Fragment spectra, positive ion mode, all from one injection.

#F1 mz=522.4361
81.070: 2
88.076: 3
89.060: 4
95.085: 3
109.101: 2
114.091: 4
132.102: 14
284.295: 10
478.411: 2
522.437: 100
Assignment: Ion formula probably C28H60NO7+. This ion alone may not settle the call. Confidence 0.77. Elutes at 569 s.
Assigned peaks: 81.070 C6H9+; 88.076 C4H10NO+; 95.085 C7H11+; 109.101 C8H13+; 114.091 C6H12NO+; 132.102 C6H14NO2+; 284.295 C18H38NO+; 478.411 C26H56NO6+ (C2H4O lost); 522.437 C28H60NO7+ precursor

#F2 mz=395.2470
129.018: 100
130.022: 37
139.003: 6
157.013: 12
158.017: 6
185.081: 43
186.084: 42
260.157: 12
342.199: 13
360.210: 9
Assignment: Ion C18H36NO8+, likely [M+NH4]+ of C18H32O8; structure open. Likely class: Carboxylic acids and derivatives. What was isolated is the M+1 isotope of that ion. Confidence 0.87. Elutes at 570 s.

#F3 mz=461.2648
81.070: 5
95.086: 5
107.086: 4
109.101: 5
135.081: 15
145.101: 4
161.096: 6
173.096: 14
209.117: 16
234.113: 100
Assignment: Ion C25H37N2O6+, likely [M+NH4]+ of C25H33NO6; structure open. Likely class: Benzene and substituted derivatives. Confidence 0.88. Elutes at 574 s.
Assigned peaks: 81.070 C6H9+; 95.086 C7H11+; 109.101 C8H13+; 135.081 C9H11O+; 161.096 C11H13O+; 173.096 C12H13O+; 209.117 C12H17O3+; 234.113 C13H16NO3+
Candidates for C25H33NO6 [M+NH4]+, with the chance of each: CC(C)OCC(O)COc1ccc(C(C)(C)c2ccc(OCC3CNC(=O)O3)cc2)cc1 (in silico) (20%); other (80%)

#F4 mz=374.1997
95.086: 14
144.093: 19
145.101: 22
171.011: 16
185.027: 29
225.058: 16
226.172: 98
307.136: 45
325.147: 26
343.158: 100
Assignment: Ion formula probably C18H32NO5S+. Confidence 0.53. Elutes at 575 s.
Assigned peaks: 95.086 C7H11+; 144.093 C11H12+•; 145.101 C11H13+; 171.011 C7H7O3S+; 185.027 C8H9O3S+; 226.172 C17H22+•; 307.136 C17H23O3S+ (CH9NO2 lost); 325.147 C17H25O4S+ (CH7NO lost); 343.158 C17H27O5S+ (CH5N lost)

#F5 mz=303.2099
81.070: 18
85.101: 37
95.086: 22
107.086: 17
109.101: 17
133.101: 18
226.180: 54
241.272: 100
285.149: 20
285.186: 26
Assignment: Low-mass fragments fit 133.101 C10H13+, 109.101 C8H13+, 107.086 C8H11+, 95.086 C7H11+, 85.101 C6H13+, 81.070 C6H9+. No confident formula. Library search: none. Elutes at 576 s.

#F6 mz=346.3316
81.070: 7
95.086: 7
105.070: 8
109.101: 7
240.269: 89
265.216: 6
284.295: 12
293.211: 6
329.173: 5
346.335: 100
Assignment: Ranked ion formulas (unconfirmed): C20H44NO3+ (83% of fragment height). Under C20H44NO3+: fragments: 284.295 C18H38NO+, 240.269 C16H34N+, 109.101 C8H13+, 105.070 C8H9+, 95.086 C7H11+, 81.070 C6H9+. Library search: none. Elutes at 577 s.

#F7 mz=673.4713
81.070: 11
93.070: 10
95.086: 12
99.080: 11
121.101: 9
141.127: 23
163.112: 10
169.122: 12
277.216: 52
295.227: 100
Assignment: Low-mass fragments fit 169.122 C10H17O2+, 163.112 C11H15O+, 141.127 C9H17O+, 99.080 C6H11O+, 95.086 C7H11+, 93.070 C7H9+, 81.070 C6H9+. No confident formula. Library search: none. Elutes at 579 s.

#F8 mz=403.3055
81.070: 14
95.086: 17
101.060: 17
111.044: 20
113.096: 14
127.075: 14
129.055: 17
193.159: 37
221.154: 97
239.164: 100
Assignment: Ion formula probably C22H43O6+. Confidence 0.66. Elutes at 582 s.
Assigned peaks: 81.070 C6H9+; 95.086 C7H11+; 101.060 C5H9O2+; 111.044 C6H7O2+; 113.096 C7H13O+; 127.075 C7H11O2+; 129.055 C6H9O3+; 193.159 C13H21O+; 221.154 C14H21O2+

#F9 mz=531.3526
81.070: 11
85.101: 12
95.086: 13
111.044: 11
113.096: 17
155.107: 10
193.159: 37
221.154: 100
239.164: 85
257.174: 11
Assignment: Ranked ion formulas (unconfirmed): C28H51O9+ (100% of fragment height). If right, neutral C28H50O9, [M+H]+. Under C28H51O9+: peaks explained: 257.174 C14H25O4+, 239.164 C14H23O3+, 221.154 C14H21O2+, 193.159 C13H21O+, 155.107 C9H15O2+, 113.096 C7H13O+, 111.044 C6H7O2+, 95.086 C7H11+, 85.101 C6H13+, 81.070 C6H9+. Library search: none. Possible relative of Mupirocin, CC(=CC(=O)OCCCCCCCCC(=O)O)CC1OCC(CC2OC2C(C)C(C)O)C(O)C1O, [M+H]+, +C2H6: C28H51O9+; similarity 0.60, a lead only. Elutes at 586 s.

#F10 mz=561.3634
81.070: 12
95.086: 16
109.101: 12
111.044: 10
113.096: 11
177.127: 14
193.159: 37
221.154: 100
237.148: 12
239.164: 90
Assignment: Ranked ion formulas (unconfirmed): C29H53O10+ (96% of fragment height). If right, neutral C29H52O10, [M+H]+. Under C29H53O10+: peaks explained: 239.164 C14H23O3+, 237.148 C14H21O3+, 221.154 C14H21O2+, 193.159 C13H21O+, 177.127 C12H17O+, 113.096 C7H13O+, 111.044 C6H7O2+, 109.101 C8H13+, 95.086 C7H11+, 81.070 C6H9+. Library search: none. Elutes at 586 s.

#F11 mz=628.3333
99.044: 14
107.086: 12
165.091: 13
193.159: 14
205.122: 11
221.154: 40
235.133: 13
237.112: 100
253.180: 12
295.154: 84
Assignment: Ranked ion formulas (unconfirmed): C31H50NO12+ (100% of fragment height). If right, neutral C31H46O12, [M+NH4]+. Under C31H50NO12+: fragment formulas: 295.154 C16H23O5+, 253.180 C15H25O3+, 237.112 C13H17O4+, 235.133 C14H19O3+, 221.154 C14H21O2+, 205.122 C13H17O2+, 193.159 C13H21O+, 165.091 C10H13O2+, 107.086 C8H11+, 99.044 C5H7O2+. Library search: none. Elutes at 589 s.

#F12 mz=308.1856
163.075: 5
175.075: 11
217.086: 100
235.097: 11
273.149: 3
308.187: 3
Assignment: Ion formula probably C17H26NO4+. Much of the strong signal is not assigned to this ion. Elutes at 589 s.

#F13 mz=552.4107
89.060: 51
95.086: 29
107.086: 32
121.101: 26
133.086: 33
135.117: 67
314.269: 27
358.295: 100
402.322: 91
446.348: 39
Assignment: Ion C28H58NO9+, likely [M+H]+ of C28H57NO9; structure open. Confidence 0.77. Elutes at 591 s.
Assigned peaks: 89.060 C4H9O2+; 95.086 C7H11+; 107.086 C8H11+; 133.086 C6H13O3+; 135.117 C10H15+; 314.269 C18H36NO3+; 358.295 C20H40NO4+; 402.322 C22H44NO5+; 446.348 C24H48NO6+

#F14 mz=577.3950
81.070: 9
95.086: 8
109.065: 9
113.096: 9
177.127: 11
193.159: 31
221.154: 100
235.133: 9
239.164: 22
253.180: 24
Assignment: Ranked ion formulas (unconfirmed): C30H57O10+ (100% of fragment height). If right, neutral C30H56O10, [M+H]+. Under C30H57O10+: main product ions: 253.180 C15H25O3+, 239.164 C14H23O3+, 235.133 C14H19O3+, 221.154 C14H21O2+, 193.159 C13H21O+, 177.127 C12H17O+, 113.096 C7H13O+, 109.065 C7H9O+, 95.086 C7H11+, 81.070 C6H9+. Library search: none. Elutes at 592 s.

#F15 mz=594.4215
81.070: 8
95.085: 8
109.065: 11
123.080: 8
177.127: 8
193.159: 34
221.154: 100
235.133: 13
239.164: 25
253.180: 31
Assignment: Ion formula probably C30H60NO10+. This ion alone may not settle the call. Confidence 0.77. Elutes at 594 s.
Assigned peaks: 81.070 C6H9+; 95.085 C7H11+; 109.065 C7H9O+; 123.080 C8H11O+; 177.127 C12H17O+; 193.159 C13H21O+; 221.154 C14H21O2+; 235.133 C14H19O3+; 239.164 C14H23O3+; 253.180 C15H25O3+

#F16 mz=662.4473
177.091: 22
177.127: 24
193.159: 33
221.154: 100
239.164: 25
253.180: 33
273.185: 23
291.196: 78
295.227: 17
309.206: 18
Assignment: Ranked ion formulas (unconfirmed): C34H64NO11+ (100% of fragment height). If right, neutral C34H60O11, [M+NH4]+. Under C34H64NO11+: fragments: 309.206 C18H29O4+, 295.227 C18H31O3+, 291.196 C18H27O3+, 273.185 C18H25O2+, 253.180 C15H25O3+, 239.164 C14H23O3+, 221.154 C14H21O2+, 193.159 C13H21O+, 177.127 C12H17O+, 177.091 C11H13O2+. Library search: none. Elutes at 601 s.

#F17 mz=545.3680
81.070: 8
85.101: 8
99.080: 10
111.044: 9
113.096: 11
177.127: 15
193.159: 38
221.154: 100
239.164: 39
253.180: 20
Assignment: Ion formula probably C29H53O9+. Confidence 0.56. Elutes at 603 s.
Assigned peaks: 81.070 C6H9+; 85.101 C6H13+; 99.080 C6H11O+; 111.044 C6H7O2+; 113.096 C7H13O+; 177.127 C12H17O+; 193.159 C13H21O+; 221.154 C14H21O2+; 239.164 C14H23O3+; 253.180 C15H25O3+

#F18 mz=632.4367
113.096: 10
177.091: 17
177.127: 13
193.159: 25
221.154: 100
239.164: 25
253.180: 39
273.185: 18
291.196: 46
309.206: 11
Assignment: Ranked ion formulas (unconfirmed): C33H62NO10+ (100% of fragment height). If right, neutral C33H58O10, [M+NH4]+. Under C33H62NO10+: fragments: 309.206 C18H29O4+, 291.196 C18H27O3+, 273.185 C18H25O2+, 253.180 C15H25O3+, 239.164 C14H23O3+, 221.154 C14H21O2+, 193.159 C13H21O+, 177.127 C12H17O+, 177.091 C11H13O2+, 113.096 C7H13O+. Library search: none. Elutes at 618 s.

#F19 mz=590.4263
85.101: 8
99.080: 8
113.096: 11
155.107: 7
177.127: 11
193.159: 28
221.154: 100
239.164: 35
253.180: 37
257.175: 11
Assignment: Ion C31H60NO9+, likely [M+NH4]+ of C31H56O9; structure open. Confidence 0.83. Elutes at 619 s.
Assigned peaks: 85.101 C6H13+; 99.080 C6H11O+; 113.096 C7H13O+; 155.107 C9H15O2+; 177.127 C12H17O+; 193.159 C13H21O+; 221.154 C14H21O2+; 239.164 C14H23O3+; 253.180 C15H25O3+; 257.175 C14H25O4+

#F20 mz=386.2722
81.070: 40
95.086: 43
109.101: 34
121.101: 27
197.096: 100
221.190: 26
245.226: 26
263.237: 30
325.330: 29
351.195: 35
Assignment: Ion formula probably C21H40NO3S+. Confidence 0.56. Elutes at 623 s.
Assigned peaks: 81.070 C6H9+; 95.086 C7H11+; 109.101 C8H13+; 221.190 C15H25O+; 245.226 C18H29+; 263.237 C18H31O+

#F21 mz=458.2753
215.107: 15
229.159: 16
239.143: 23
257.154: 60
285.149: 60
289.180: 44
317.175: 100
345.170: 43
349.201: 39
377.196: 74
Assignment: Ion C23H40NO8+, likely [M+NH4]+ of C23H36O8; structure open. Much of the strong signal is not assigned to this ion. Elutes at 625 s.

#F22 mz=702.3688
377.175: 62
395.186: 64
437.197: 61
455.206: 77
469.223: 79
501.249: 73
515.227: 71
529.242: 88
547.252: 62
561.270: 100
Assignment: No confident formula. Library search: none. Elutes at 629 s.

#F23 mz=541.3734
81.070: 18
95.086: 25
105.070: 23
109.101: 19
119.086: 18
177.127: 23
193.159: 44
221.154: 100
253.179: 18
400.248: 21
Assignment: Ion formula probably C30H53O8+. Confidence 0.83. Elutes at 633 s.
Assigned peaks: 81.070 C6H9+; 95.086 C7H11+; 105.070 C8H9+; 109.101 C8H13+; 119.086 C9H11+; 177.127 C12H17O+; 193.159 C13H21O+; 221.154 C14H21O2+; 253.179 C15H25O3+

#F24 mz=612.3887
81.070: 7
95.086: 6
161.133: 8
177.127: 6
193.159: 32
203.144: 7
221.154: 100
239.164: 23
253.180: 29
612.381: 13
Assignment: Low-mass fragments fit 161.133 C12H17+, 95.086 C7H11+, 81.070 C6H9+. Ranked ion formulas (unconfirmed): C36H54NO7+ (100% of fragment height). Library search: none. Elutes at 634 s.

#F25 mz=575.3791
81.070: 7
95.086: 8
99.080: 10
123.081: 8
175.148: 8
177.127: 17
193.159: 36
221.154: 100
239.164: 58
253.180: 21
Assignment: Ranked ion formulas (unconfirmed): C30H55O10+ (100% of fragment height). If right, neutral C30H54O10, [M+H]+. Under C30H55O10+: assigned ions: 253.180 C15H25O3+, 239.164 C14H23O3+, 221.154 C14H21O2+, 193.159 C13H21O+, 177.127 C12H17O+, 175.148 C13H19+, 123.081 C8H11O+, 99.080 C6H11O+, 95.086 C7H11+, 81.070 C6H9+. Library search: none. Elutes at 635 s.

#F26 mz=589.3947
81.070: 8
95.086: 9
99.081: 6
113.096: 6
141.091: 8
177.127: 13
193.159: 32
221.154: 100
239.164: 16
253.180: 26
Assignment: Ranked ion formulas (unconfirmed): C31H57O10+ (100% of fragment height). If right, neutral C31H56O10, [M+H]+. Under C31H57O10+: assigned ions: 253.180 C15H25O3+, 239.164 C14H23O3+, 221.154 C14H21O2+, 193.159 C13H21O+, 177.127 C12H17O+, 141.091 C8H13O2+, 113.096 C7H13O+, 99.081 C6H11O+, 95.086 C7H11+, 81.070 C6H9+. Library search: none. Elutes at 635 s.

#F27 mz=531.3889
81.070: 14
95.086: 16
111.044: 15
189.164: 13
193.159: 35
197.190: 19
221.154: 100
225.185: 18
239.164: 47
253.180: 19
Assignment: Ranked ion formulas (unconfirmed): C29H55O8+ (100% of fragment height). If right, neutral C29H54O8, [M+H]+. Under C29H55O8+: peaks explained: 253.180 C15H25O3+, 239.164 C14H23O3+, 225.185 C14H25O2+, 221.154 C14H21O2+, 197.190 C13H25O+, 193.159 C13H21O+, 189.164 C14H21+, 111.044 C6H7O2+, 95.086 C7H11+, 81.070 C6H9+. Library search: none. Elutes at 636 s.

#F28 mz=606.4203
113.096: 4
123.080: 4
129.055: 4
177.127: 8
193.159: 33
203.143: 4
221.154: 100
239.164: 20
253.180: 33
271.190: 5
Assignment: Ion formula probably C31H60NO10+. This ion alone may not settle the call. Confidence 0.72. Elutes at 638 s.
Assigned peaks: 113.096 C7H13O+; 177.127 C12H17O+; 193.159 C13H21O+; 203.143 C14H19O+; 221.154 C14H21O2+; 239.164 C14H23O3+; 253.180 C15H25O3+; 271.190 C15H27O4+

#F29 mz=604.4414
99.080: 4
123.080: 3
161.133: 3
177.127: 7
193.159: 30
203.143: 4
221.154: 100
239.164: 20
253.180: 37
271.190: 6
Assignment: Ion C32H62NO9+, likely [M+NH4]+ of C32H58O9; structure open. Confidence 0.72. Elutes at 639 s.
Assigned peaks: 99.080 C6H11O+; 177.127 C12H17O+; 193.159 C13H21O+; 221.154 C14H21O2+; 239.164 C14H23O3+; 253.180 C15H25O3+; 271.190 C15H27O4+

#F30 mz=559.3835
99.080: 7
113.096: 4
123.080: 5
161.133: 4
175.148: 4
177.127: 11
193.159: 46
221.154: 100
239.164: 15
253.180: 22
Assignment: Ranked ion formulas (unconfirmed): C30H55O9+ (100% of fragment height). If right, neutral C30H54O9, [M+H]+. Under C30H55O9+: fragments: 253.180 C15H25O3+, 239.164 C14H23O3+, 221.154 C14H21O2+, 193.159 C13H21O+, 177.127 C12H17O+, 175.148 C13H19+, 161.133 C12H17+, 123.080 C8H11O+, 113.096 C7H13O+, 99.080 C6H11O+. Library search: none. Elutes at 640 s.

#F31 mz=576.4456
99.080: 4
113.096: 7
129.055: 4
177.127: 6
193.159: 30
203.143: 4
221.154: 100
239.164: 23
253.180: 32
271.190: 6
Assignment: Low-mass fragments fit 113.096 C7H13O+. Ranked ion formulas (unconfirmed): C31H62NO8+ (100% of fragment height). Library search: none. Elutes at 642 s.

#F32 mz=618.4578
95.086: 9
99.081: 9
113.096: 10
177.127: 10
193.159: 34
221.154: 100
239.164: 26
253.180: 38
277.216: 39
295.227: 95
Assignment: Ion formula probably C33H64NO9+. Confidence 0.56. Elutes at 642 s.
Assigned peaks: 95.086 C7H11+; 99.081 C6H11O+; 113.096 C7H13O+; 177.127 C12H17O+; 193.159 C13H21O+; 221.154 C14H21O2+; 239.164 C14H23O3+; 253.180 C15H25O3+; 277.216 C18H29O2+; 295.227 C18H31O3+

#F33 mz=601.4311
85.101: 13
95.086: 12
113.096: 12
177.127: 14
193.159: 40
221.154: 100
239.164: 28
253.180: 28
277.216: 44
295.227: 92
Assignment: Ranked ion formulas (unconfirmed): C33H61O9+ (100% of fragment height). If right, neutral C33H60O9, [M+H]+. Under C33H61O9+: peaks explained: 295.227 C18H31O3+, 277.216 C18H29O2+, 253.180 C15H25O3+, 239.164 C14H23O3+, 221.154 C14H21O2+, 193.159 C13H21O+, 177.127 C12H17O+, 113.096 C7H13O+, 95.086 C7H11+, 85.101 C6H13+. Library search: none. Elutes at 643 s.

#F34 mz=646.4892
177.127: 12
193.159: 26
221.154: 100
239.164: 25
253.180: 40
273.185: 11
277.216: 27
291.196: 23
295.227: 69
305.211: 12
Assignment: Ion formula probably C35H68NO9+. Confidence 0.51. Elutes at 643 s.
Assigned peaks: 177.127 C12H17O+; 193.159 C13H21O+; 221.154 C14H21O2+; 239.164 C14H23O3+; 253.180 C15H25O3+; 273.185 C18H25O2+; 277.216 C18H29O2+; 291.196 C18H27O3+; 295.227 C18H31O3+; 305.211 C19H29O3+

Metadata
Source given for the study: environmental samples
MS platform: Q Exactive
Study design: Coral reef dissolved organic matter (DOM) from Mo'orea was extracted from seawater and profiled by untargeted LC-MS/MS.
Material: seawater DOM (PPL extract)
Setting: coral reef, Mo'orea
Method: Q Exactive LC-MS/MS, PPL extract
Title: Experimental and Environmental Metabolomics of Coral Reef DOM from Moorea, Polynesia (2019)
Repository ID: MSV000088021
